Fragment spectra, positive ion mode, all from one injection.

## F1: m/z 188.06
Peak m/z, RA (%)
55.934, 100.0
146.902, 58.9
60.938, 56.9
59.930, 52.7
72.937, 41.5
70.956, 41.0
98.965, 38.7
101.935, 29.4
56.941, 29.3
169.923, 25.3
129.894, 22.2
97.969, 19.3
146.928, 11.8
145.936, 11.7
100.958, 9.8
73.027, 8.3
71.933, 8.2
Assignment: Likely inorganic or metal-containing ion. A better scan would help confirm this. Estimated probability 0.78. Elutes at 38 s.

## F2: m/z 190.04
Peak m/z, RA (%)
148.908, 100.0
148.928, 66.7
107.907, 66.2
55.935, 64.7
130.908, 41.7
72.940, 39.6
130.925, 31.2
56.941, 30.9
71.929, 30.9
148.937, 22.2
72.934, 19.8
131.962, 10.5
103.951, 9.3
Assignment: Likely inorganic or metal-containing ion. A better scan would help confirm this. Estimated probability 0.78. Elutes at 39 s.

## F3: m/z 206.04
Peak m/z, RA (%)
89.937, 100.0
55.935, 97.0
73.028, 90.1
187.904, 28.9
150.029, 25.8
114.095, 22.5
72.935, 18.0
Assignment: Likely inorganic or metal-containing ion. A better scan would help confirm this. Estimated probability 0.78. Elutes at 39 s.

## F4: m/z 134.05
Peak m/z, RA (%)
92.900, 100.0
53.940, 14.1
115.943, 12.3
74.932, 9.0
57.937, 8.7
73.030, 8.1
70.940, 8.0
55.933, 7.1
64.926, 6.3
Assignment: Likely inorganic or metal-containing ion. Estimated probability 0.80. Elutes at 39 s.

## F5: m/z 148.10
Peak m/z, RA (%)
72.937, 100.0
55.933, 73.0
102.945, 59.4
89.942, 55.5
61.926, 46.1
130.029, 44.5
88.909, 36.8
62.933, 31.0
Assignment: Likely inorganic or metal-containing ion. A better scan would help confirm this. Estimated probability 0.78. Elutes at 39 s.

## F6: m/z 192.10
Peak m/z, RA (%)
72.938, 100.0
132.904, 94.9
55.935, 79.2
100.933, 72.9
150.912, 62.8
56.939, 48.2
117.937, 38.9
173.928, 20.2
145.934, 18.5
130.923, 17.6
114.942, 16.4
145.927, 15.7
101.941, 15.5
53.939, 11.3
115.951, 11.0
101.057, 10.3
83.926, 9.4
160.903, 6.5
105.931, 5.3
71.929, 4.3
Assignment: Likely inorganic or metal-containing ion. Estimated probability 0.80. Elutes at 39 s.

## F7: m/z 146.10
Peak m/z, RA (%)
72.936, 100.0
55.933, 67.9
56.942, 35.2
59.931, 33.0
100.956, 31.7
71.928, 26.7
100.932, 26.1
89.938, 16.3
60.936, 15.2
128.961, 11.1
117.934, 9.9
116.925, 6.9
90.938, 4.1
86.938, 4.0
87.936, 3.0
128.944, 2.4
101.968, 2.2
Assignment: Likely inorganic or metal-containing ion. Estimated probability 0.80. Elutes at 39 s.

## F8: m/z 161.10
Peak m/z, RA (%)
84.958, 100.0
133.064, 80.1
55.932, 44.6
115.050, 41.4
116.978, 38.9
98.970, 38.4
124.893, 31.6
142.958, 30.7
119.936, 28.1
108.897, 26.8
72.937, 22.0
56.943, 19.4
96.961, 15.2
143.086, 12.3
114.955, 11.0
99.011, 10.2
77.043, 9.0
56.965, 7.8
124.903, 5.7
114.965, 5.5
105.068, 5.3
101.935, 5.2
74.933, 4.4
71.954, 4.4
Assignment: Likely inorganic or metal-containing ion. A better scan would help confirm this. Estimated probability 0.78. Elutes at 39 s.

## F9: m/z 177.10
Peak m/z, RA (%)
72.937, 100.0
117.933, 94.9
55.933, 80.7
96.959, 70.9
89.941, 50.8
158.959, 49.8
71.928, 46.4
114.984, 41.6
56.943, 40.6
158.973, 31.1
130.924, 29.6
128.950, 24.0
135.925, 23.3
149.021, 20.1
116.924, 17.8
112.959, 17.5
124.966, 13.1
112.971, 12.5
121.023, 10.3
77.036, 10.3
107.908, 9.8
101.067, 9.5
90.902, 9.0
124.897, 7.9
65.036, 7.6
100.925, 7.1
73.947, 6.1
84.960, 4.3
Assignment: Likely inorganic or metal-containing ion. Estimated probability 0.80. Elutes at 39 s.

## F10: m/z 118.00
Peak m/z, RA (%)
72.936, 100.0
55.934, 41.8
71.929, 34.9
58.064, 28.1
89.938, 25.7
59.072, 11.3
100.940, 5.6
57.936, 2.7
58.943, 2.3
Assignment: Likely inorganic or metal-containing ion. Estimated probability 0.80. Elutes at 40 s.

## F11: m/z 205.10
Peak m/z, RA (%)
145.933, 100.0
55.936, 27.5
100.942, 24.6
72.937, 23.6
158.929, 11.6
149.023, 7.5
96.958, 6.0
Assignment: Likely inorganic or metal-containing ion. A better scan would help confirm this. Estimated probability 0.78. Elutes at 40 s.

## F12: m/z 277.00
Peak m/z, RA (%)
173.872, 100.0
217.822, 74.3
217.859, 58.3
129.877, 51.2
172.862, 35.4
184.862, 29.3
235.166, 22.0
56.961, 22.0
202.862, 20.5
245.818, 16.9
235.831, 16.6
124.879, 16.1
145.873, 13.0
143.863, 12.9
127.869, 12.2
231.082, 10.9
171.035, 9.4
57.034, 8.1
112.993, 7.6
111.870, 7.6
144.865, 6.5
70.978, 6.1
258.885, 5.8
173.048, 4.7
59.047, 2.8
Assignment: Likely inorganic or metal-containing ion. A better scan would help confirm this. Estimated probability 0.78. Elutes at 40 s.

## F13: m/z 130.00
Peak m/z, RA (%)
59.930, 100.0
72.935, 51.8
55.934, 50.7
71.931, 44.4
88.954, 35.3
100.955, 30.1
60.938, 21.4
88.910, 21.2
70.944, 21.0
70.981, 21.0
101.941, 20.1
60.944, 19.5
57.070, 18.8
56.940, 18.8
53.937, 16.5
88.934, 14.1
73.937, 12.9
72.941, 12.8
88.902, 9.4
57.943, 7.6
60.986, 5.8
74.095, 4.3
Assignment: Likely inorganic or metal-containing ion. Estimated probability 0.80. Elutes at 40 s.

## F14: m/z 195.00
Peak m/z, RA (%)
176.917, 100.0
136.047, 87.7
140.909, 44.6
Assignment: Likely inorganic or metal-containing ion. A better scan would help confirm this. Estimated probability 0.78. Elutes at 40 s.

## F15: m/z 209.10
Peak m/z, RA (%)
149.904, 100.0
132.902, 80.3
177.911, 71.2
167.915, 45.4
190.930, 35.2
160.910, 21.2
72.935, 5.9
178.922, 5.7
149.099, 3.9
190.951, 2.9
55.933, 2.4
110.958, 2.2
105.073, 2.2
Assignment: Likely inorganic or metal-containing ion. Estimated probability 0.80. Elutes at 40 s.

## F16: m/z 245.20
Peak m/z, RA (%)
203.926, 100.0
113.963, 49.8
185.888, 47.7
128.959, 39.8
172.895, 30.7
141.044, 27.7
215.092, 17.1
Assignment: Likely inorganic or metal-containing ion. A better scan would help confirm this. Estimated probability 0.78. Elutes at 40 s.

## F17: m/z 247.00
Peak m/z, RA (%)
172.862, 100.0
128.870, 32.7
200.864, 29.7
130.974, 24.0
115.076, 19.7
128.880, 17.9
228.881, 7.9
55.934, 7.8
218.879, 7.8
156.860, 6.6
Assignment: Likely inorganic or metal-containing ion. A better scan would help confirm this. Estimated probability 0.78. Elutes at 40 s.

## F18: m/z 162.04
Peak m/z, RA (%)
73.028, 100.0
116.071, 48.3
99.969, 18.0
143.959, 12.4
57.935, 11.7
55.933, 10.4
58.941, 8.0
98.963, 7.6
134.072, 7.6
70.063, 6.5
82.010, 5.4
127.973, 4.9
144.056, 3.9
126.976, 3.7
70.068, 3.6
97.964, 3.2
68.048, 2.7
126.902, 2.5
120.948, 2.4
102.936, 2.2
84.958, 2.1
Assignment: Formula: undetermined. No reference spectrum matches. Elutes at 41 s.

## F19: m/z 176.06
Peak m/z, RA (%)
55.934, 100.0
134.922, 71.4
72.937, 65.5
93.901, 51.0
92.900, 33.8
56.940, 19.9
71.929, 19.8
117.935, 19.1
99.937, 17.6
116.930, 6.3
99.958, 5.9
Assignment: Likely inorganic or metal-containing ion. Estimated probability 0.80. Elutes at 41 s.

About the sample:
Sample origin: Mus musculus
Mass spectrometer: ABI Sciex 5600 TripleTOF
Material: serum
Treatment: untreated control
Genotype: wild type
Sample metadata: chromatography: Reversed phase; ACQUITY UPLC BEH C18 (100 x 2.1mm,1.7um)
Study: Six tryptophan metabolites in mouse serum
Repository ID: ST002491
